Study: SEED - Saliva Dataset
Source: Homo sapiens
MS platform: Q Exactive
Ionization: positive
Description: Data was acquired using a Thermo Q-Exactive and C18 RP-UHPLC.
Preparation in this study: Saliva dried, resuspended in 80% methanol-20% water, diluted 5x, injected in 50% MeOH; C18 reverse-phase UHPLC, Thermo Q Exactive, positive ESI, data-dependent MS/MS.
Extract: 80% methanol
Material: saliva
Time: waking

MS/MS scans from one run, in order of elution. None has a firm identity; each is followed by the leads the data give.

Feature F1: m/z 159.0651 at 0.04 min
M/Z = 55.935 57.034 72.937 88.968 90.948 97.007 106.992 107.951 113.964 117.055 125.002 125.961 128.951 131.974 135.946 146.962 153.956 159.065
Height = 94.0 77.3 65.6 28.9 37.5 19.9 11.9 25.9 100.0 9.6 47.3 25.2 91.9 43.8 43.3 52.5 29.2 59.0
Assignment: Best ion formula, uncertain: C7H11O4+. Some main peaks are unassigned, so the spectrum may be mixed.

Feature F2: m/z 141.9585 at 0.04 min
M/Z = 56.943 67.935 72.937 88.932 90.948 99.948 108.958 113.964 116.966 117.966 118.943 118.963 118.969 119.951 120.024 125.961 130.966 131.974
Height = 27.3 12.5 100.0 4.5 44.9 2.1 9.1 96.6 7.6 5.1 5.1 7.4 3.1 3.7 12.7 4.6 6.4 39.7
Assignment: Reads as inorganic or metal-containing ion. (p = 0.80)

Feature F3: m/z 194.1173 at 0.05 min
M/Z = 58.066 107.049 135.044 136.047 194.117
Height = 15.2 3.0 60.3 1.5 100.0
label = [C3H8N+] [C7H7O+ (loss of C4H9NO)] [C8H7O2+ (loss of C3H9N)] - [C11H16NO2+ precursor]
Assignment: [M]+ of C11H16NO2; best candidate, uncertain: (4-carboxyphenyl)methyl-trimethylazanium, C[N+](C)(C)Cc1ccc(C(=O)O)cc1. (p = 0.58).
Possible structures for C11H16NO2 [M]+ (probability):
(4-carboxyphenyl)methyl-trimethylazanium, C[N+](C)(C)Cc1ccc(C(=O)O)cc1, p=0.58
(3-carboxyphenyl)methyl-trimethylazanium, C[N+](C)(C)Cc1cccc(C(=O)O)c1, p=0.06
other, p=0.36

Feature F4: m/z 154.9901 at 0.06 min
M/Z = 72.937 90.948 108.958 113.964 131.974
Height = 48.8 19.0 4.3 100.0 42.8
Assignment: Reads as inorganic or metal-containing ion. (p = 0.80)

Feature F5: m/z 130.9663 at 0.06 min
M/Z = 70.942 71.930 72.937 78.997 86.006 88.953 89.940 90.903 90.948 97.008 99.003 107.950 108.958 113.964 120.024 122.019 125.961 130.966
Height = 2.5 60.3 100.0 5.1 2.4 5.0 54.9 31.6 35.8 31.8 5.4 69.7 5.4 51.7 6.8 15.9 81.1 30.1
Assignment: Probably not a sample metabolite as such: iron adduct ion, FeC2H5NO2+. (p = 0.97)

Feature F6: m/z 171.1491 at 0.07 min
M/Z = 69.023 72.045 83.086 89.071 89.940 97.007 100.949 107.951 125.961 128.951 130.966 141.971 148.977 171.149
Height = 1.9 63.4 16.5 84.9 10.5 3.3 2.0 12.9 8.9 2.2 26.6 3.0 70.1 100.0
label = - [C3H6NO+ (loss of C6H13N)] [C6H11+ (loss of C3H8N2O)] [C3H9N2O+ (loss of C6H10)] - - - - - - - - - [C9H19N2O+ precursor]
Assignment: [M+H]+ of C9H18N2O; best candidate, uncertain: 3-Cyclohexyl-1,1-dimethylurea, CN(C)C(=O)NC1CCCCC1. (p = 0.60).
Possible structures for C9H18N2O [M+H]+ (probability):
3-Cyclohexyl-1,1-dimethylurea, CN(C)C(=O)NC1CCCCC1, p=0.60
other, p=0.40

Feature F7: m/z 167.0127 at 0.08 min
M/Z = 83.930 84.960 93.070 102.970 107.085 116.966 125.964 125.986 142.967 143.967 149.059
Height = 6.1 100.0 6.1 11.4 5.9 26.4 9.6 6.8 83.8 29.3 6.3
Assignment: Reads as inorganic or metal-containing ion. (p = 0.80)

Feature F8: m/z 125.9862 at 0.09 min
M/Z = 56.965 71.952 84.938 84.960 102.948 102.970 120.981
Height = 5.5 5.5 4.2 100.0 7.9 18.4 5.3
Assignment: Probably not a sample metabolite as such: calcium adduct ion, CaC3H4NO2+. (p = 0.65)

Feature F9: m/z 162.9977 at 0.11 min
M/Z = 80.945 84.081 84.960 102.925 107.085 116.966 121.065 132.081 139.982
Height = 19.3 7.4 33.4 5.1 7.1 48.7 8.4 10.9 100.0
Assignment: Reads as inorganic or metal-containing ion. (p = 0.80)

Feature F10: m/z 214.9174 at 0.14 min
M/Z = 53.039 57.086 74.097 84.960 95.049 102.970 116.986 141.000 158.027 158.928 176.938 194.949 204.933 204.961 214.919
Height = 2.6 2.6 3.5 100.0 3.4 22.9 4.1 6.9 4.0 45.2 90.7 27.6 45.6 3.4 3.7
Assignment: Reads as inorganic or metal-containing ion. (p = 0.80)

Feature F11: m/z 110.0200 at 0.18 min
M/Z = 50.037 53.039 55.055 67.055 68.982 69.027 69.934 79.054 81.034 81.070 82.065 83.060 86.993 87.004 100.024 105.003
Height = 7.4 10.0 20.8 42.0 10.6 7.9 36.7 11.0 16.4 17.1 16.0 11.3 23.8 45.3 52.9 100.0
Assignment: Unknown.

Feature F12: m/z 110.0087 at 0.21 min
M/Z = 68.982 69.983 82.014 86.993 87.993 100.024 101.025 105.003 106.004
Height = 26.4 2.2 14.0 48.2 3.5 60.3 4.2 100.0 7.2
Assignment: Probably not a sample metabolite as such: magnesium adduct ion, MgC3H4NO2+. (p = 0.96)

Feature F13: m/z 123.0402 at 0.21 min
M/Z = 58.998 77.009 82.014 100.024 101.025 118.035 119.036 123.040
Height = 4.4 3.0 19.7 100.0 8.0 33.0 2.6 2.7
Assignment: Probably not a sample metabolite as such: magnesium adduct ion, MgC4H7N2O+. (p = 0.89)

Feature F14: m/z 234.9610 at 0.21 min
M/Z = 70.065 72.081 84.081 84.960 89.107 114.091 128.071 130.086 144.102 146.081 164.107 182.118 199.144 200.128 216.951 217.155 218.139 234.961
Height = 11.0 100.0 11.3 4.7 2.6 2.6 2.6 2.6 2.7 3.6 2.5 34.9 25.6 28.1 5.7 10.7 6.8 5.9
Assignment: Reads as inorganic or metal-containing ion. This scan alone may not settle the call. (p = 0.78)

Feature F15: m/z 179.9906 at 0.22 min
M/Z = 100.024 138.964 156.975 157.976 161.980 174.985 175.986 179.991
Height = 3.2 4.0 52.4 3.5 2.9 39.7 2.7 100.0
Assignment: Reads as inorganic or metal-containing ion. (p = 0.80)

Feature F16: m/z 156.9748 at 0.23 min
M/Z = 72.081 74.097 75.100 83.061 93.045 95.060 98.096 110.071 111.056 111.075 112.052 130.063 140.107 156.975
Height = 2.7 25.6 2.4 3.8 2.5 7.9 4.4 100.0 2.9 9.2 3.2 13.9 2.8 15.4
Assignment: Not annotated.

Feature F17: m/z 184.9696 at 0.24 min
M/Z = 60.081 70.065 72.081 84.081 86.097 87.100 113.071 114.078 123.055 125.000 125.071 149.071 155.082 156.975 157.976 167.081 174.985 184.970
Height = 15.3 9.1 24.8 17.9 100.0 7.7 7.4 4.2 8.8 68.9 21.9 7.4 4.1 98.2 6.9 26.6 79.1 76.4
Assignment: Losses from the precursor: CO to 156.975.

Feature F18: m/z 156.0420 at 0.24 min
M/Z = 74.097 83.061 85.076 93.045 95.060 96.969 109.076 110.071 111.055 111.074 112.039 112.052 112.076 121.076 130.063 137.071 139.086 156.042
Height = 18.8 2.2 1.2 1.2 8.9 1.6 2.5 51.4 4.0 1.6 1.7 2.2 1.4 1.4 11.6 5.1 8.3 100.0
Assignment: Reads as inorganic or metal-containing ion. This scan alone may not settle the call. (p = 0.78)

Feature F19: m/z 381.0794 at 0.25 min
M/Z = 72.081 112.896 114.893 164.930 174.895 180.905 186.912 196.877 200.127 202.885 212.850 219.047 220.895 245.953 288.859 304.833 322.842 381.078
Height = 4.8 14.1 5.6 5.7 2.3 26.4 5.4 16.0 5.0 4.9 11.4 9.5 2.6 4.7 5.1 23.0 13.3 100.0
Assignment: Reads as inorganic or metal-containing ion. (p = 0.80)

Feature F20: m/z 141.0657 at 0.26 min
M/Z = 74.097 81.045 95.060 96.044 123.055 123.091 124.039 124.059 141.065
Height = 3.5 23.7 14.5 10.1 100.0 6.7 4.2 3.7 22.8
label = - [C4H5N2+ (loss of C2H4O2)] [C5H7N2+ (loss of CH2O2)] [C5H6NO+ (loss of CH3NO)] [C6H7N2O+ (loss of H2O)] - [C6H6NO2+ (loss of NH3)] - [C6H9N2O2+ precursor]
Assignment: [M+H]+ of C6H8N2O2; best candidate, uncertain: imidazole propionate, O=C(O)CCc1c[nH]cn1. Likely class: Azoles. (p = 0.52).
Possible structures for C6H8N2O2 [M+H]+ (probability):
imidazole propionate, O=C(O)CCc1c[nH]cn1, p=0.52
2-(1,2-dihydropyrazin-2-yl)acetic acid, O=C(O)CC1C=NC=CN1, p=0.05
other, p=0.43

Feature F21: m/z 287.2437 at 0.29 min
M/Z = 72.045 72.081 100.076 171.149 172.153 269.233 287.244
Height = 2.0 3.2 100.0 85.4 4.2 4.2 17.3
label = - - [C5H10NO+] [C9H19N2O+] - [C14H29N4O+ (loss of H2O)] [C14H31N4O2+ precursor]
Assignment: [M+H]+ of C14H30N4O2, probably N1,N12-Diacetylspermine, CC(=O)NCCCNCCCCNCCCNC(C)=O. Likely class: Carboximidic acids and derivatives. (p = 0.73).
Possible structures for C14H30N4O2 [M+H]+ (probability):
N1,N12-Diacetylspermine, CC(=O)NCCCNCCCCNCCCNC(C)=O, p=0.73
other, p=0.27

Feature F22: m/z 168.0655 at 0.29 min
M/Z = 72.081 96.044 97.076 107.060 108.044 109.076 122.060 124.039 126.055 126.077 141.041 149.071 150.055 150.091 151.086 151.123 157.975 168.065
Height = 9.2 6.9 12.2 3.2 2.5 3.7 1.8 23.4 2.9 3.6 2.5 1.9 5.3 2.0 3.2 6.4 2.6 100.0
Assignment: Composition C8H10NO3+; not identified further. This scan alone may not settle the call.

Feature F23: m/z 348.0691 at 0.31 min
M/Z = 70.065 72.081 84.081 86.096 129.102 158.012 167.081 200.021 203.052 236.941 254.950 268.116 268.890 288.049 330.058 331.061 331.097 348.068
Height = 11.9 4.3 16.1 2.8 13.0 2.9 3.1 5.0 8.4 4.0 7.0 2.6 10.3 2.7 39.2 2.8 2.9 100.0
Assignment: Losses from the precursor: H2O to 330.058. By mass alone: 86.096 C5H12N+, 84.081 C5H10N+, 72.081 C4H10N+, 70.065 C4H8N+. Commonly read as 84.081 (lysine or pipecolate immonium), 70.065 (proline immonium), though other structures fit.

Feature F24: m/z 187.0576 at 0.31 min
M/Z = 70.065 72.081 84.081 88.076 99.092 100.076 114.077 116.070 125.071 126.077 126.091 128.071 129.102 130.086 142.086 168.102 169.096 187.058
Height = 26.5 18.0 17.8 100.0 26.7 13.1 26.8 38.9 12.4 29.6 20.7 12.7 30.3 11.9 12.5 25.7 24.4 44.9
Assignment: No confident match or formula.

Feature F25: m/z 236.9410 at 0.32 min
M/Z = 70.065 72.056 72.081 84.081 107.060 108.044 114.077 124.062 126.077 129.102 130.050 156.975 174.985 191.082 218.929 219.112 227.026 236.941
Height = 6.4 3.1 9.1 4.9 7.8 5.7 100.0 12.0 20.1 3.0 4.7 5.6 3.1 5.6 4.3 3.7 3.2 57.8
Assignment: Not annotated.
